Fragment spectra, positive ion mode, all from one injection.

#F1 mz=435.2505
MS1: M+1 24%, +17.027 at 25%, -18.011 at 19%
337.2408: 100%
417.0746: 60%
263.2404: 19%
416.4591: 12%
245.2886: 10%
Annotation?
Tentative composition C21H40O7P+. A better scan would help confirm this. Much of the strong signal is not assigned to this ion. RT 34.9 min. Energy setting: 35.

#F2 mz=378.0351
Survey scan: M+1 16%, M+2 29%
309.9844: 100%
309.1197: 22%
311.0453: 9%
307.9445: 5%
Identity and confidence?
Likely inorganic or metal-containing ion. (p = 0.65). RT 35.0 min. Energy setting: 35.

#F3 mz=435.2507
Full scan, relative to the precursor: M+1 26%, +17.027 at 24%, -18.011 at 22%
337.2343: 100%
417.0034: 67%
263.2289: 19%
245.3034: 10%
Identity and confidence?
Probably LPA 18:2, C21H39O7P, as [M+H]+. A better scan would help confirm this. (p = 0.71). RT 35.0 min. Energy setting: 35.

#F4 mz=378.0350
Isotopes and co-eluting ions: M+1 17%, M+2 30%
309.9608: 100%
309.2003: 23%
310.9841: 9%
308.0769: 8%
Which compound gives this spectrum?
Likely inorganic or metal-containing ion. A better scan would help confirm this. (p = 0.78). RT 35.0 min. Energy setting: 35.

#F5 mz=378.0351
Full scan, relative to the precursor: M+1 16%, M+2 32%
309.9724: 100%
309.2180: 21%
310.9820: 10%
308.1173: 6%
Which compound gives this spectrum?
Likely inorganic or metal-containing ion. A better scan would help confirm this. (p = 0.78). RT 35.0 min. Energy setting: 35.

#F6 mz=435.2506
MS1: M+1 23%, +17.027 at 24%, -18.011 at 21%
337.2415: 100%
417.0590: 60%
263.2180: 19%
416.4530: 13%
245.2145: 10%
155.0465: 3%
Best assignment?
Tentative composition C21H40O7P+. A better scan would help confirm this. Much of the strong signal is not assigned to this ion. RT 35.0 min. Energy setting: 35.

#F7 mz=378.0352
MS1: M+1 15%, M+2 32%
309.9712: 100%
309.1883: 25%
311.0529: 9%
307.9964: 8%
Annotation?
Likely inorganic or metal-containing ion. A better scan would help confirm this. (p = 0.78). RT 35.1 min. Energy setting: 35.

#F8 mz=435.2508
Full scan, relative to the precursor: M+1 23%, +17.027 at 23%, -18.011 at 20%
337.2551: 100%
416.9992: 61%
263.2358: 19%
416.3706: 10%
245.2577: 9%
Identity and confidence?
Tentative composition C21H40O7P+. A better scan would help confirm this. Much of the strong signal is not assigned to this ion. RT 35.1 min. Energy setting: 35.

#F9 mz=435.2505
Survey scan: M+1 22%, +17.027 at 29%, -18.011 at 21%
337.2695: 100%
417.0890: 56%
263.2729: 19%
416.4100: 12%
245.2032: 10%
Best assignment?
Tentative composition C21H40O7P+. A better scan would help confirm this. Much of the strong signal is not assigned to this ion. RT 35.1 min. Energy setting: 35.

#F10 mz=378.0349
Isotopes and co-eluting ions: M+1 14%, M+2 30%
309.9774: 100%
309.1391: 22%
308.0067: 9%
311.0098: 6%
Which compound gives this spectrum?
Likely inorganic or metal-containing ion. A better scan would help confirm this. (p = 0.78). RT 35.1 min. Energy setting: 35.

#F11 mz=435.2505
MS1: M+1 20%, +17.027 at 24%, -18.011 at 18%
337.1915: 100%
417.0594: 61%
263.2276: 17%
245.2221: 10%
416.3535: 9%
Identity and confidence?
Probably LPA 18:2, C21H39O7P, as [M+H]+. A better scan would help confirm this. (p = 0.71). RT 35.1 min. Energy setting: 35.

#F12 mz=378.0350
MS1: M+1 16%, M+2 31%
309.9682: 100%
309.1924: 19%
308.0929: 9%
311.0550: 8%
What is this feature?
Likely inorganic or metal-containing ion. A better scan would help confirm this. (p = 0.78). RT 35.1 min. Energy setting: 35.

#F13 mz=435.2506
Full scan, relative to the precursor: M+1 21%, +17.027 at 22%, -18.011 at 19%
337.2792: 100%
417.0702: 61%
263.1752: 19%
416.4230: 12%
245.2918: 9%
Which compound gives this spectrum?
Tentative composition C21H40O7P+. Much of the strong signal is not assigned to this ion. RT 35.2 min. Energy setting: 35.

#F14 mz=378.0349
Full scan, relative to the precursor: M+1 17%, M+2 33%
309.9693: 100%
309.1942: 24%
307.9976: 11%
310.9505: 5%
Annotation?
Likely inorganic or metal-containing ion. A better scan would help confirm this. (p = 0.78). RT 35.2 min. Energy setting: 35.

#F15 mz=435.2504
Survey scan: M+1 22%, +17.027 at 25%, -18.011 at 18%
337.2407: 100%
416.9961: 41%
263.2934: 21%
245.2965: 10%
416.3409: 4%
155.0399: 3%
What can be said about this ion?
Probably LPA 18:2, C21H39O7P, as [M+H]+. A better scan would help confirm this. (p = 0.71). RT 35.2 min. Energy setting: 35.

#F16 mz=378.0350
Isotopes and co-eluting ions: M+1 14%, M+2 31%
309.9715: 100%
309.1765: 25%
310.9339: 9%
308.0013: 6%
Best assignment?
Likely inorganic or metal-containing ion. (p = 0.80). RT 35.2 min. Energy setting: 35.

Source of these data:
Listed for the study as a whole: Jatropha curcas, blank sample
Instrument: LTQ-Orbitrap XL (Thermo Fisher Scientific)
This injection: organism: Jatropha curcas; isolate: KDRI2022_SE15_JC0003; tissue: fruit; dev stage: stage 3
Project: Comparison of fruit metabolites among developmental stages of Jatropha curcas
